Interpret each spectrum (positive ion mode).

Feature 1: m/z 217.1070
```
> 217.1071 (100%) = precursor
> 173.0818 (37%) = C8H13O4+ loss of C2H4O
> 155.0712 (30%) = C8H11O3+ loss of C2H6O2
> 111.0437 (12%) = C6H7O2+ loss of C4H10O3
> 201.1113 (12%)
> 129.0531 (11%)
> 173.1167 (5%) = C9H17O3+ loss of CO2
> 199.0754 (4%)
> 183.1038 (4%)
> 171.1583 (4%)
> 198.1509 (4%)
> 198.0734 (3%)
> 156.0756 (3%)
> 174.0909 (3%)
```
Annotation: Best ion formula, uncertain: C10H17O5+. May be an in-source fragment. tR 210 s.

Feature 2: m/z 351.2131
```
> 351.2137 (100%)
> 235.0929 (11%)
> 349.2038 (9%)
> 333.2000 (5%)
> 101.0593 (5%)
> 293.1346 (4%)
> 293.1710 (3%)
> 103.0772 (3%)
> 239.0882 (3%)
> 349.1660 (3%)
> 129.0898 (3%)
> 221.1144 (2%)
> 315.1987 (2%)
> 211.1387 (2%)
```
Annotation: Best ion formula, uncertain: C18H32NaO5+. The call may need more than this one scan. tR 210 s.

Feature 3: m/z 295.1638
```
> 295.1638 (100%) = precursor
> 277.1546 (72%) = C15H21N2O3+ loss of H2O
> 293.2110 (9%)
> 293.1758 (9%)
> 278.1573 (8%)
> 121.0401 (8%) = C6H5N2O+ loss of C9H18O3
> 279.1418 (8%)
> 193.1208 (7%) = C12H17O2+ loss of C3H6N2O2
> 121.0634 (7%) = C8H9O+ loss of C7H14N2O3
> 233.1537 (6%)
> 109.0656 (6%) = C7H9O+ loss of C8H14N2O3
> 149.1295 (6%) = C6H17N2O2+ loss of C9H6O2
> 93.0801 (5%)
> 156.1107 (5%)
```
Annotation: Best ion formula, uncertain: C15H23N2O4+. A better scan would help confirm this. tR 211 s.

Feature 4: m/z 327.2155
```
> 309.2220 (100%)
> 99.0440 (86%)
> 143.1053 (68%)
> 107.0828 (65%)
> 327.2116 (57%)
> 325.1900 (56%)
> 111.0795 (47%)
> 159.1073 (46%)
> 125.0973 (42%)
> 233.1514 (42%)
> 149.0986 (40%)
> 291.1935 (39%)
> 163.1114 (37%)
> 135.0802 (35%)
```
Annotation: Losses from the precursor: 2 H2O to 291.1935. No confident formula. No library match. tR 212 s.

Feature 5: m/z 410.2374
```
> 410.2377 (100%) = precursor
> 393.2133 (35%) = C18H33O9+ loss of NH3
> 173.0798 (25%) = C8H13O4+
> 155.0723 (21%) = C11H9N+•
> 217.1072 (14%) = C10H17O5+ loss of C8H19NO4
> 261.1368 (11%) = C15H19NO3+•
> 305.1614 (9%)
> 394.2168 (8%)
> 111.0451 (7%) = C6H7O2+
> 101.0605 (6%) = C5H9O2+
> 408.2444 (4%)
> 408.2016 (4%)
> 391.2038 (3%)
> 156.0726 (3%)
```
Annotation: Best ion formula, uncertain: C18H36NO9+. tR 212 s.

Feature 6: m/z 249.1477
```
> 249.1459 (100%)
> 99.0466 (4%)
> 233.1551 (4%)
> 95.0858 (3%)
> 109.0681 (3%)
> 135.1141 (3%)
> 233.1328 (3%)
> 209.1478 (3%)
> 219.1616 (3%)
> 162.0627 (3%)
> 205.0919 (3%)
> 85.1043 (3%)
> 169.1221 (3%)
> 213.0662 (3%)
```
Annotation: Low-mass fragments fit 95.0858 C7H11+. No confident formula. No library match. tR 213 s.

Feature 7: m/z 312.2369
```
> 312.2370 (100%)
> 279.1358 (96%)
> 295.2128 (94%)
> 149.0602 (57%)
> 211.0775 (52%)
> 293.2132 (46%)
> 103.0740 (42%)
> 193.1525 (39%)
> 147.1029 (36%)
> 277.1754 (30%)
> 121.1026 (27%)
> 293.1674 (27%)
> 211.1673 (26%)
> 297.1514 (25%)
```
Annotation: No confident formula. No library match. tR 214 s.

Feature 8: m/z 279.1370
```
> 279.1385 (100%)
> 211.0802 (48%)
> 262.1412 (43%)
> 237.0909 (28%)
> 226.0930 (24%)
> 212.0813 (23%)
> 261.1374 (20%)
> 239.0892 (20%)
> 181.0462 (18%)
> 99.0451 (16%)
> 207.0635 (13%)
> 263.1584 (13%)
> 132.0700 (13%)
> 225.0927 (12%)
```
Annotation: Best ion formula, uncertain: C19H19O2+. A better scan would help confirm this. Much of the strong signal is not assigned to this ion. tR 215 s.

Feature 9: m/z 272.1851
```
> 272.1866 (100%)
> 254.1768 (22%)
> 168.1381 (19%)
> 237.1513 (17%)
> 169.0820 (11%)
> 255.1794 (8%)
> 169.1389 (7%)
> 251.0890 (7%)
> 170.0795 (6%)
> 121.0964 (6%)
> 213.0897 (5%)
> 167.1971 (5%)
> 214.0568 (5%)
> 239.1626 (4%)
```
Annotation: C14H26NO4+; most likely C14H25NO4 as [M+H]+. No structure assigned. tR 216 s.

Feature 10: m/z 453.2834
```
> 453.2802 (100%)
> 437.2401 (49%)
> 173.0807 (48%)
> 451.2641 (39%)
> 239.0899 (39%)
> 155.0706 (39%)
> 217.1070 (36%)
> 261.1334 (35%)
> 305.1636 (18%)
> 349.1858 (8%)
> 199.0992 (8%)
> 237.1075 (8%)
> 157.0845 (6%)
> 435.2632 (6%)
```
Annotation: No confident formula. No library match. tR 217 s.

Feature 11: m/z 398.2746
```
> 398.2746 (100%) = precursor
> 103.0760 (14%) = C5H11O2+
> 147.1010 (12%) = C7H15O3+
> 381.2474 (9%) = C18H37O8+ loss of NH3
> 129.0913 (8%) = C7H13O2+
> 173.1197 (4%) = C12H15N+•
> 133.0856 (4%) = C6H13O3+
> 239.0895 (3%)
> 117.0929 (2%)
> 191.1289 (2%) = C9H19O4+
> 177.1108 (2%) = C8H17O4+
> 249.1122 (2%)
> 85.0630 (2%)
> 89.0638 (1%)
```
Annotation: Best ion formula, uncertain: C18H40NO8+. tR 217 s.
Structure candidates, most likely first: COCCOCCOCCOCCNCCOCCOCCOCCOC as [M+H]+: 29%; C=CCOCCOCCOCCOCCOCCOCCOCCOC as [M+NH4]+: 5%; something else: 66%

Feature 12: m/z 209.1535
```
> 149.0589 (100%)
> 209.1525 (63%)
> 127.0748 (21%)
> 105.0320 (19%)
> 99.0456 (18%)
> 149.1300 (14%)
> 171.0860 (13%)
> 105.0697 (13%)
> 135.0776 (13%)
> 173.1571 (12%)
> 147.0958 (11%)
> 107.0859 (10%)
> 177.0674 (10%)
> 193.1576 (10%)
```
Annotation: Composition C13H21O2+; not identified further. tR 219 s.

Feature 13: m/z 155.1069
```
> 155.1066 (100%) = precursor
> 95.0857 (39%) = C7H11+ loss of C2H4O2
> 137.0956 (18%) = C9H13O+ loss of H2O
> 109.1010 (17%) = C8H13+ loss of CH2O2
> 119.0878 (12%)
> 96.0893 (5%)
> 93.0682 (4%)
> 113.0588 (4%) = C6H9O2+ loss of C3H6
> 85.0268 (4%)
> 127.1133 (3%)
> 101.0614 (3%)
> 81.0716 (3%)
> 99.0440 (2%) = C5H7O2+ loss of C4H8
> 87.0435 (2%) = C4H7O2+ loss of C5H8
```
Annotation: C9H15O2+; most likely C9H14O2 as [M+H]+. No structure assigned. Likely class: Lactones. A better scan would help confirm this. tR 220 s.
Structure candidates for C9H14O2 [M+H]+, most likely first: Octahydrocoumarin, trans-(-)-, O=C1CCC2CCCCC2O1: 30%; 5-pent-1-enyloxolan-2-one, CCCC=CC1CCC(=O)O1: 16%; 5-(3-methylbut-1-enyl)oxolan-2-one, CC(C)C=CC1CCC(=O)O1: 4%; 5-(2,2-dimethylcyclopropyl)oxolan-2-one, CC1(C)CC1C1CCC(=O)O1: 3%; something else: 47%

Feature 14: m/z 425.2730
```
> 103.0749 (100%) = C5H11O2+
> 147.1023 (85%) = C7H15O3+
> 173.1185 (38%)
> 85.0636 (30%) = C5H9O+
> 423.2343 (29%)
> 133.0845 (26%)
> 129.0898 (23%) = C7H13O2+
> 177.1123 (23%) = C8H17O4+
> 423.1987 (18%)
> 117.0904 (15%) = C6H13O2+
> 104.0775 (15%)
> 173.0920 (13%)
> 151.0373 (13%)
> 157.1238 (13%)
```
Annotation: Best ion formula, uncertain: C20H41O9+. tR 222 s.
Structure candidates for C20H40O9 [M+H]+, most likely first: CCC(C)C(=O)OCCOCCOCCOCCOCCOCCOCCOC: 14%; C=CCOCCOCCOCCOCCOCCOCCOCCOCCOC: 4%; something else: 82%

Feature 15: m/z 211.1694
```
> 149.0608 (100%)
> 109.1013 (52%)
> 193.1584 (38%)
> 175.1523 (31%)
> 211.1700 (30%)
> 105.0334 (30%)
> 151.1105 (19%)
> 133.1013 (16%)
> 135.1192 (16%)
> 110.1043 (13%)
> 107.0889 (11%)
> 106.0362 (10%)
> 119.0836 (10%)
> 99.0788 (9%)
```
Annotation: Composition C13H23O2+; not identified further. A better scan would help confirm this. tR 223 s.

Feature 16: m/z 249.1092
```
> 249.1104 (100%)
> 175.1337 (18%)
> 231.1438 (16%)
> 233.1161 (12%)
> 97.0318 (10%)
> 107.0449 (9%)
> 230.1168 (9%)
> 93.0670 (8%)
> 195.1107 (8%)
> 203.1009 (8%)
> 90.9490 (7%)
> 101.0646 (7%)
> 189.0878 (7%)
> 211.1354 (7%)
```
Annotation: Best ion formula, uncertain: C12H18NaO4+. A better scan would help confirm this. tR 230 s.

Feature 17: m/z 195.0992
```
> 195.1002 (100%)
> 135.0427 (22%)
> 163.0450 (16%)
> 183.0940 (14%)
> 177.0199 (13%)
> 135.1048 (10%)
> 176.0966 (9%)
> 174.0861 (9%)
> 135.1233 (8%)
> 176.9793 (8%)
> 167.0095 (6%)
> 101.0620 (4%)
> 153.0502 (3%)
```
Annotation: Best ion formula, uncertain: C9H16NaO3+. A better scan would help confirm this. tR 232 s.

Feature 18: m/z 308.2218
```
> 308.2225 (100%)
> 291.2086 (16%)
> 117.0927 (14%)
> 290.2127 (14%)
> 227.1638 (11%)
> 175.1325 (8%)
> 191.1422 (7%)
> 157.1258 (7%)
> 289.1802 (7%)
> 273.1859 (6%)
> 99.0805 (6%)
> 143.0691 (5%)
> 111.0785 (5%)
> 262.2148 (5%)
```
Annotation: Composition C18H30NO3+; not identified further. tR 233 s.

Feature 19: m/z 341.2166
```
> 133.0863 (100%) = C6H13O3+
> 341.2169 (95%) = precursor
> 103.0753 (79%) = C5H11O2+
> 147.1040 (72%)
> 177.1119 (48%) = C8H17O4+ loss of C7H16O4
> 163.0745 (30%) = C10H11O2+ loss of C5H22O6
> 89.0587 (24%) = C4H9O2+
> 253.1668 (19%)
> 191.1331 (18%)
> 339.1767 (16%)
> 105.0328 (15%) = C7H5O+
> 181.0491 (15%)
> 135.0777 (12%)
> 325.1640 (12%)
```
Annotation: C15H33O8+; most likely C15H32O8 as [M+H]+. No structure assigned. tR 238 s.
Structure candidates for C15H32O8 [M+H]+, most likely first: COCCOCCOCCOCCOCCOCCOCCO: 38%; something else: 62%

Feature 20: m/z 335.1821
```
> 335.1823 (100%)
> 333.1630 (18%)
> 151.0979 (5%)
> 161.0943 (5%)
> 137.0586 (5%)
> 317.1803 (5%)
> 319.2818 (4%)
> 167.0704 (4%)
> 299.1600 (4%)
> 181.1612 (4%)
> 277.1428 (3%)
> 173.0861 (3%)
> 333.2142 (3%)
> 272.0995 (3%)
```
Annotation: Best ion formula, uncertain: C17H28NaO5+. This ion alone may not settle the call. tR 238 s.

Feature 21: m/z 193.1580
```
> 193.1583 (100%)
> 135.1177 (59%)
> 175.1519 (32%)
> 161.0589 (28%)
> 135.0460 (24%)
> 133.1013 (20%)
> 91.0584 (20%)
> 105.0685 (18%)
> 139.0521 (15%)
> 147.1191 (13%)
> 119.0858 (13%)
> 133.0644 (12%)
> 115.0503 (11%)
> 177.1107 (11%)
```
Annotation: C13H21O+; most likely C13H20O as [M+H]+. No structure assigned. tR 241 s.

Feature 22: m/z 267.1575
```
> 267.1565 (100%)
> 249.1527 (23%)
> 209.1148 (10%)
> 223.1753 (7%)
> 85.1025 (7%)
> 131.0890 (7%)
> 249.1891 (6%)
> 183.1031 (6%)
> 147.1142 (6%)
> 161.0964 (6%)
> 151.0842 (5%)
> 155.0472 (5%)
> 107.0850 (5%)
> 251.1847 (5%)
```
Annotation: Best ion formula, uncertain: C15H23O4+. A better scan would help confirm this. tR 241 s.

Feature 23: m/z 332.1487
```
> 149.0592 (100%) = C9H9O2+ loss of C9H13NO3
> 295.1902 (12%)
> 105.0358 (10%)
> 209.1160 (10%) = C12H17O3+ loss of C6H5NO2
> 150.0638 (8%)
> 233.1528 (7%) = C15H21O2+ loss of C3HNO3
> 251.1623 (7%)
> 167.0704 (5%) = C9H11O3+ loss of C9H11NO2
> 137.0603 (4%) = C8H9O2+ loss of C10H13NO3
> 149.0954 (4%) = C10H13O+ loss of C8H9NO4
> 103.0744 (4%)
> 181.1347 (3%)
> 177.1192 (3%)
> 123.0796 (3%)
```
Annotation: Best ion formula, uncertain: C18H22NO5+. tR 242 s.

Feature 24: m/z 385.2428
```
> 385.2436 (100%) = precursor
> 103.0756 (86%) = C5H11O2+
> 133.0860 (59%) = C6H13O3+
> 351.2182 (45%)
> 147.1004 (33%) = C7H15O3+
> 89.0596 (28%) = C4H9O2+
> 177.1120 (28%) = C8H17O4+
> 383.2090 (26%)
> 191.1276 (24%) = C9H19O4+ loss of C8H18O5
> 367.2675 (19%)
> 99.0461 (18%)
> 221.1386 (17%) = C10H21O5+ loss of C7H16O4
> 175.1344 (17%)
> 341.2161 (15%) = C15H33O8+ loss of C2H4O
```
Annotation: C17H37O9+; most likely C17H36O9 as [M+H]+. No structure assigned. tR 242 s.
Structure candidates for C17H36O9 [M+H]+, most likely first: COCCOCCOCCOCCOCCOCCOCCOCCO: 44%; 1,3-bis[2-[2-(2-methoxyethoxy)ethoxy]ethoxy]propan-2-ol, COCCOCCOCCOCC(O)COCCOCCOCCOC: 3%; something else: 53%

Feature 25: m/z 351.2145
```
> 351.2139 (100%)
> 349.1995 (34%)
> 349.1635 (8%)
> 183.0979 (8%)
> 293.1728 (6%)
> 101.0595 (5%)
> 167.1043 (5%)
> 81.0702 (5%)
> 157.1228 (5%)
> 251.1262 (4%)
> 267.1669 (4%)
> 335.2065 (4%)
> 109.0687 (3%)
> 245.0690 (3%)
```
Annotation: Composition C20H31O5+; not identified further. A better scan would help confirm this. tR 242 s.

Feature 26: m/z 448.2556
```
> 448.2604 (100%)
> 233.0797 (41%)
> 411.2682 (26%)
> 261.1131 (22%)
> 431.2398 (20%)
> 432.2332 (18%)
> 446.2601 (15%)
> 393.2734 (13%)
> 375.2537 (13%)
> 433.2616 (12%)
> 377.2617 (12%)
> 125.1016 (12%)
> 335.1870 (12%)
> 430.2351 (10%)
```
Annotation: No confident formula. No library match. tR 244 s.

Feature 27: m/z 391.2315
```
> 373.2223 (100%)
> 389.2498 (34%)
> 355.2092 (28%) = C15H27N6O4+ loss of 2 H2O
> 231.1245 (25%) = C12H15N4O+ loss of C3H16N2O5
> 245.1406 (20%) = C13H17N4O+ loss of C2H14N2O5
> 125.0950 (15%) = C8H13O+
> 213.1122 (15%)
> 203.1258 (14%) = C6H15N6O2+ loss of C9H16O4
> 227.1306 (13%) = C13H15N4+ loss of C2H16N2O6
> 175.0959 (13%) = C8H15O4+
> 171.1022 (13%) = C9H15O3+
> 97.1054 (11%)
> 111.0812 (11%) = C7H11O+
> 189.1119 (11%)
```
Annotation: Best ion formula, uncertain: C15H31N6O6+. A better scan would help confirm this. tR 245 s.

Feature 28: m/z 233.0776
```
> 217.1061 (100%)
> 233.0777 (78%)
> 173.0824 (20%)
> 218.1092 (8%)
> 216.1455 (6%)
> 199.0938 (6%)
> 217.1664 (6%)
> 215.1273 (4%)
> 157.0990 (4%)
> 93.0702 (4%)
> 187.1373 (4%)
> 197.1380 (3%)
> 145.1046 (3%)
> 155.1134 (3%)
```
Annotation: Best ion formula, uncertain: C11H14NaO4+. This ion alone may not settle the call. tR 246 s.

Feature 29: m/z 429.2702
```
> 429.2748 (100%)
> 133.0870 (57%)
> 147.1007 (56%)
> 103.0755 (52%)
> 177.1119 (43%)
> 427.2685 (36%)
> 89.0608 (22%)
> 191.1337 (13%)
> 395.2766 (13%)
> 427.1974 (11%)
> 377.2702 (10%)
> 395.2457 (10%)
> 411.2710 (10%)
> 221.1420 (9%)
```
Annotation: Low-mass fragments fit 89.0608 C4H9O2+. Commonly read as 89.0608 (polyethylene glycol unit), though other structures fit. No confident formula. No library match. tR 247 s.

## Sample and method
Source given for the study: Homo sapiens
Acquired on: maXis
Preparation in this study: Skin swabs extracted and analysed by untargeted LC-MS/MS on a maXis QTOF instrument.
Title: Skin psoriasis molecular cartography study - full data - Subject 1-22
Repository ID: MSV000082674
